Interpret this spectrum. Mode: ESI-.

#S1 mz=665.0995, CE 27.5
96.9601 403
123.0088 104
124.0166 90
125.0245 420 C6H5O3-
169.0142 575 C7H5O5-
313.0565 230 C13H13O9-
423.0932 120 C19H19O11-
465.0671 247 C20H17O13-
575.1041 999 C26H23O15- (C2H2O4 lost)
576.1072 82
Result: Likely formula C27H24O17 ([M+HCOO]-, ion C28H25O19-). Class: Tannins. Estimated probability 0.82.

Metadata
Organism listed for the study: Bergenia purpurascens
Acquired on: Q Exactive
Project: Reference metabolome of Bergenia purpurascens, several tissues, redundant spectra removed
